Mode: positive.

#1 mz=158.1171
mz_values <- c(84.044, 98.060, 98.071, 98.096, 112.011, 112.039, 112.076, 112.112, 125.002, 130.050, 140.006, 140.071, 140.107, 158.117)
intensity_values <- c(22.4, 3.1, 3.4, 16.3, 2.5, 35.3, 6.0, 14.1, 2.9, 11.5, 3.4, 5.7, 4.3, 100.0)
annotation <- c("C4H6NO+ loss of C4H10O", "C5H8NO+ loss of C3H8O", NA, "C6H12N+ loss of C2H4O2", NA, NA, "C6H10NO+ loss of C2H6O", "C7H14N+ loss of CH2O2", NA, NA, NA, NA, "C8H14NO+ loss of H2O", "precursor")
Assignment: The ion is C8H16NO2+. RT = 2.9 min

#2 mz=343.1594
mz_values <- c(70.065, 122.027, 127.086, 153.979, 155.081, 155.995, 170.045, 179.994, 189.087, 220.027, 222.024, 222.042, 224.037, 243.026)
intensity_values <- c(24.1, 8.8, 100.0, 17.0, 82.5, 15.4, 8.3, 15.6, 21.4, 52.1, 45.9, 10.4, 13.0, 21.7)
annotation <- c("C4H8N+", NA, "C6H11N2O+", NA, "C7H11N2O2+ loss of C7H12N2O4", NA, "C7H8NO4+ loss of C7H15N3O2", NA, "C7H13N2O4+ loss of C7H10N2O2", NA, NA, NA, NA, NA)
Assignment: Likely formula C14H22N4O6 ([M+H]+, ion C14H23N4O6+). RT = 2.9 min.
Structure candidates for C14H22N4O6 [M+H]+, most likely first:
- 7% NCC(=O)N1CCCC1C(=O)N1CC(O)CC1C(=O)NCC(=O)O (in silico)
- 6% NCC(=O)N1CCCC1C(=O)NCC(=O)N1CC(O)CC1C(=O)O
- 87% none of these

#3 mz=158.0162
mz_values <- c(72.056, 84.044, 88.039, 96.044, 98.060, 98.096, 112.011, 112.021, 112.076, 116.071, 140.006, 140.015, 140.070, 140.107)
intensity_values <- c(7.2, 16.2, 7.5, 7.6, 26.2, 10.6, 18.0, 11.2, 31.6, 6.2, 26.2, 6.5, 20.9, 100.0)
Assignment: Ion formula probably C6H5O5+. What was isolated is the M+1 isotope of that ion. RT = 2.8 min

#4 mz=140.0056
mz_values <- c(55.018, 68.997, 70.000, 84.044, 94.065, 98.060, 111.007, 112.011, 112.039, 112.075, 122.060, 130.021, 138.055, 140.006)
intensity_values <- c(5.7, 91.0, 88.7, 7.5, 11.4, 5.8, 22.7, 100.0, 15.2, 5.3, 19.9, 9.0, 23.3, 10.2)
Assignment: The ion is C6H3O4+. What was isolated is the M+1 isotope of that ion. RT = 2.9 min

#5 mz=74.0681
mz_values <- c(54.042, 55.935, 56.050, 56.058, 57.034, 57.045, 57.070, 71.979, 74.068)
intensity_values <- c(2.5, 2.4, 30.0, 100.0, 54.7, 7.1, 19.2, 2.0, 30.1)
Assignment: The ion is C4H9O+. What was isolated is the M+1 isotope of that ion. RT = 2.9 min

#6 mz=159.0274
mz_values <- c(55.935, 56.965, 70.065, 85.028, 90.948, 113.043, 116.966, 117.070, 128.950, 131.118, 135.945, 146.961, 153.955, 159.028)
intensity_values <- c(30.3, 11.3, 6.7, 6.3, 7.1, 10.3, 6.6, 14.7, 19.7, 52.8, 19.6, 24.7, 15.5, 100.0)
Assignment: Reads as inorganic or metal-containing ion. RT = 3.0 min

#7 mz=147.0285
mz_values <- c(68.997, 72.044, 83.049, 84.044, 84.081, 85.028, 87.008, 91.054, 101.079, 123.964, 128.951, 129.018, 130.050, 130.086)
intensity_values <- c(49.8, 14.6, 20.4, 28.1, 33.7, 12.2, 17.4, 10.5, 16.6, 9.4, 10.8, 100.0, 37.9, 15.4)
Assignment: Neutral losses: H2O to 129.018, C2H4O2 to 87.008. Small ions: 129.018 C5H5O4+, 87.008 C3H3O3+, 85.028 C4H5O2+, 84.044 C4H6NO+. RT = 2.8 min

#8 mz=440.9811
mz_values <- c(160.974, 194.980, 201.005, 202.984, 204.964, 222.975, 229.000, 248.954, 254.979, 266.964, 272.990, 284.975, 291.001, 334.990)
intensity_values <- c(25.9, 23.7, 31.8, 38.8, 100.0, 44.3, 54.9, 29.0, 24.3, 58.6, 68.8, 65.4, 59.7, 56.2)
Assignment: Reads as inorganic or metal-containing ion. RT = 2.9 min

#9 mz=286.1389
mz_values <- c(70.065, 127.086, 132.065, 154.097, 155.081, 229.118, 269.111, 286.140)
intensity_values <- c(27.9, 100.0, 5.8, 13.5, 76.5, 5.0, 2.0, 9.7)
annotation <- c("C4H8N+", "C6H11N2O+ loss of C6H9NO4", "C5H10NO3+ loss of C7H10N2O2", "C7H12N3O+ loss of C5H8O4", "C7H11N2O2+ loss of C5H9NO3", "C10H17N2O4+ loss of C2H3NO", NA, "precursor")
Assignment: [M+H]+ of C12H19N3O5; probably Glycyl-prolyl-hydroxyproline, NCC(=O)N1CCCC1C(=O)N1CC(O)CC1C(=O)O or a near isomer. Class: Carboxylic acids and derivatives. RT = 2.9 min.
Structure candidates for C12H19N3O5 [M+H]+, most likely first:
- 78% Glycyl-prolyl-hydroxyproline, NCC(=O)N1CCCC1C(=O)N1CC(O)CC1C(=O)O
- 3% Gly-Pro-Hyp, NCC(=O)N1CCCC1C(=O)N1CCC(O)C1C(=O)O
- 19% none of these

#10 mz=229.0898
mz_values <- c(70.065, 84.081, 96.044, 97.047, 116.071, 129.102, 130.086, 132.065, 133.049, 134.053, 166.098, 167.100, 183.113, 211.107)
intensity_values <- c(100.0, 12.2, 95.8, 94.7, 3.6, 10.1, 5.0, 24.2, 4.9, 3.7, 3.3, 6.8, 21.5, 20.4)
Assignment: The ion is C10H14NO5+. What was isolated is the M+1 isotope of that ion. RT = 2.9 min

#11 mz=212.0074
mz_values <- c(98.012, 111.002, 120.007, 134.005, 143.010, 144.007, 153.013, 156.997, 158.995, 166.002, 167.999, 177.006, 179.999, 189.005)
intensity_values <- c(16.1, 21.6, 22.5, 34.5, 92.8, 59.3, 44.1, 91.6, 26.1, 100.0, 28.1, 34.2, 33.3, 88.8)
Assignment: Neutral losses: CH2O2 to 166.002. RT = 2.8 min

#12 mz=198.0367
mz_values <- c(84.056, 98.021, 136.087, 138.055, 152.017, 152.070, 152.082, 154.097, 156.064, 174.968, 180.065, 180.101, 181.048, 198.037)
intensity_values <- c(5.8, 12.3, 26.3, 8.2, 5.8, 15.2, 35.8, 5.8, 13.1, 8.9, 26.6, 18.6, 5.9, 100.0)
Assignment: The ion is C6H9NNaO5+. This ion alone may not settle the call. RT = 2.9 min

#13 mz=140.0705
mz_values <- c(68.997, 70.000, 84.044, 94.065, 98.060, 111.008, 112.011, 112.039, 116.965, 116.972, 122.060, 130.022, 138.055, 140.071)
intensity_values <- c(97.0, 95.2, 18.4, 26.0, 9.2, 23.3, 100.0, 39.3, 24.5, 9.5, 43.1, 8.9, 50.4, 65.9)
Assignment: Ion formula probably C7H10NO2+. RT = 2.9 min

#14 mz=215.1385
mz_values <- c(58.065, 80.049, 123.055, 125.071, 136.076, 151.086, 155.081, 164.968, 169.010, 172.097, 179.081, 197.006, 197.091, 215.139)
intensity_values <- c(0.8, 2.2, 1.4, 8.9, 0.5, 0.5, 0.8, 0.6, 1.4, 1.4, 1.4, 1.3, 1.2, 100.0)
annotation <- c("C3H8N+ loss of C7H11NO3", "C5H6N+ loss of C5H13NO3", NA, "C6H9N2O+ loss of C4H10O2", "C8H10NO+ loss of C2H9NO2", "C8H11N2O+ loss of C2H8O2", "C7H11N2O2+ loss of C3H8O", NA, NA, "C8H14NO3+ loss of C2H5N", NA, NA, NA, "precursor")
Assignment: The ion is C10H19N2O3+. This scan alone may not settle the call. RT = 3.0 min

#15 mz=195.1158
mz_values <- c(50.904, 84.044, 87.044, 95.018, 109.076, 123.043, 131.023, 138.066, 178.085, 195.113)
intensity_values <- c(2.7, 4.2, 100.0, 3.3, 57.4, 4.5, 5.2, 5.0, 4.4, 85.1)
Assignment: Ranked ion formulas (unconfirmed): C7H19N2O2S+, score 0.61. Top candidate: [M+H]+ of C7H18N2O2S. Assuming C7H19N2O2S+: fragment formulas: 109.076 C6H9N2+, 87.044 C4H7O2+, 84.044 C4H6NO+. RT = 2.9 min

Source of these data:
Organism: Homo sapiens
Preparation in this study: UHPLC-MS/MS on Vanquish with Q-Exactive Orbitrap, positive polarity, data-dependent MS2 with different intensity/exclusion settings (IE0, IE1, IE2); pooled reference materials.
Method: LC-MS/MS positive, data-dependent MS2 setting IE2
Treatment: nonsmokers
Material: urine
Data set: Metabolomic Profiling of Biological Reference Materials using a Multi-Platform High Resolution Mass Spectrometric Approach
Tags: Metabolomics, Biofluid
